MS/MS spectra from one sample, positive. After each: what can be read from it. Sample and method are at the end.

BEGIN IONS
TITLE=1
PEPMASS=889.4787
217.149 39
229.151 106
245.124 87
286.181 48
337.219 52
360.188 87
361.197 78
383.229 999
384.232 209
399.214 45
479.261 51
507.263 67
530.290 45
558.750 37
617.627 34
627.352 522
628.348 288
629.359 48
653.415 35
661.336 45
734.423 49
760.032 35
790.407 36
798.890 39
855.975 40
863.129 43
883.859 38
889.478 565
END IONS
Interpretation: Tentatively CCC(C)C(NC(=O)C1CCCN1C(=O)CNC(=O)C1CCCN1C(=O)C(Cc1ccccc1)NC(=O)C1CCCN1C(=O)C(Cc1ccc(O)cc1)NC(=O)C(N)C(C)C)C(=O)O or a related isomer (C46H64N8O10, [M+H]+). Likely class: Carboxylic acids and derivatives. Confidence 0.51. tR 254 s.
Chance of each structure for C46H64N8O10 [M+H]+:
CCC(C)C(NC(=O)C1CCCN1C(=O)CNC(=O)C1CCCN1C(=O)C(Cc1ccccc1)NC(=O)C1CCCN1C(=O)C(Cc1ccc(O)cc1)NC(=O)C(N)C(C)C)C(=O)O, p=0.38
something else, p=0.62

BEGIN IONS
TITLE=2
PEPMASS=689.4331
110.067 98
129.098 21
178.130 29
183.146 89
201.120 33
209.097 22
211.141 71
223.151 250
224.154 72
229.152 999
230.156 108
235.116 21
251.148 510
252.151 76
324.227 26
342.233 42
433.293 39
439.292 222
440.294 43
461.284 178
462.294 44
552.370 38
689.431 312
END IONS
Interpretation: C34H57N8O7+; most likely C34H56N8O7 as [M+H]+. No structure assigned. Confidence 0.96. tR 231 s.
Chance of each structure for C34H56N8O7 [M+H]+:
CC(C)CC(NC(=O)C1CCCN1C(=O)C(CC(C)C)NC(=O)C1CCCN1C(=O)C(CC(C)C)NC(=O)C(N)Cc1cnc[nH]1)C(=O)O, p=0.28
something else, p=0.72

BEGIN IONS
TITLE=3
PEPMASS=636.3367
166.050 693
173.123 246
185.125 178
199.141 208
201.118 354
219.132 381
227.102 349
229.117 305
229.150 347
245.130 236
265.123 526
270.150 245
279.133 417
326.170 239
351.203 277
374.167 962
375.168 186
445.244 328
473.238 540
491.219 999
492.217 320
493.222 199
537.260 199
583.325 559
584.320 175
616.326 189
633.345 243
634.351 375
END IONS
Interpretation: Ion formula probably C29H51KN5O8+. Another ion of the same compound would help confirm this. Confidence 0.63. tR 243 s.

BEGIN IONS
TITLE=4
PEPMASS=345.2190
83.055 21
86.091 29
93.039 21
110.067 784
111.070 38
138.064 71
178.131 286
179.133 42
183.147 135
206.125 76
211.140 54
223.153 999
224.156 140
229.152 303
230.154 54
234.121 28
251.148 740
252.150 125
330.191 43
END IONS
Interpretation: Likely magnesium adduct ion: MgC13H34N2O5Na+. Confidence 0.51. tR 231 s.

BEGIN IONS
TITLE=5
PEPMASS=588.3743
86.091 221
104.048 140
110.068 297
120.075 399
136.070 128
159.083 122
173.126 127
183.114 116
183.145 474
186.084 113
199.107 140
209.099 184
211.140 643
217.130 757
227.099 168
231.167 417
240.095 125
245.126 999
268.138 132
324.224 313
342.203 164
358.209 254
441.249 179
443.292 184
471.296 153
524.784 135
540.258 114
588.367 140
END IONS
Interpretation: Ion formula probably C31H50N5O6+. Confidence 0.65. tR 255 s.
Chance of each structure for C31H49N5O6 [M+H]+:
CCC(C)C(NC(=O)C(NC(=O)C1CCCN1C(=O)C(N)Cc1ccccc1)C(C)CC)C(=O)NC(C(=O)O)C(C)C, p=0.10
CCC(C)C(NC(=O)C1CCCN1C(=O)C(N)Cc1ccccc1)C(=O)NC(CC(C)C)C(=O)NC(C(=O)O)C(C)C, p=0.08
something else, p=0.82

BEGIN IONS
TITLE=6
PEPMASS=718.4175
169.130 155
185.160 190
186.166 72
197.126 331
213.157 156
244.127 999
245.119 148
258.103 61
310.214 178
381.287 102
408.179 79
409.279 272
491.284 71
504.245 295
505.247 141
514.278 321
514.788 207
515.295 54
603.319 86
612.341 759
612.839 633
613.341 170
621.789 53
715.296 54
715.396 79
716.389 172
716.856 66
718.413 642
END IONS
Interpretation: Ion formula probably C30H65NNaO16+. Another ion of the same compound would help confirm this. tR 205 s.

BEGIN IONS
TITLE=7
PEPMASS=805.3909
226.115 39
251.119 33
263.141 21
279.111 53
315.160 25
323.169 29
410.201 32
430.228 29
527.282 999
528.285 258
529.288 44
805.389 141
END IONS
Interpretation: C37H57N8O10S+; most likely C37H56N8O10S as [M+H]+. No structure assigned. Confidence 0.84. tR 220 s.
Chance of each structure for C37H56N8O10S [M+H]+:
CSCCC(N)C(=O)NC(Cc1ccccc1)C(=O)N1CCCC1C(=O)N1CCCC1C(=O)NC(CCC(N)=O)C(=O)NC(CO)C(=O)NC(C(=O)O)C(C)C (in silico), p=0.21
something else, p=0.79

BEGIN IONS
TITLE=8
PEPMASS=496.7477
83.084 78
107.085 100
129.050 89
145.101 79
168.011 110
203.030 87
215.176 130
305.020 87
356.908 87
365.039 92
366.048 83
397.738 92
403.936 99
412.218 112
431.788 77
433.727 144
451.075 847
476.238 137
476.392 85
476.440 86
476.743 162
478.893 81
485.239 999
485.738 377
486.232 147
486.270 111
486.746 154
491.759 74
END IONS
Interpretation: Mass differences fit HF to 476.743. Low-mass fragments fit 145.101 C11H13+, 83.084 C6H11+. tR 328 s.

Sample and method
Source: Homo sapiens
Acquired on: maXis
Study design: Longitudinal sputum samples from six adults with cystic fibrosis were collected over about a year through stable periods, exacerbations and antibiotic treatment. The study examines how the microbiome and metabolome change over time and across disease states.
Clinical group: cystic fibrosis
Method: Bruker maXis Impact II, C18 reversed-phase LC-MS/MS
Material: sputum
Extract: ethyl acetate and methanol
Study: Longitudinal CF Sputum Samples
Keywords: Cystic Fibrosis
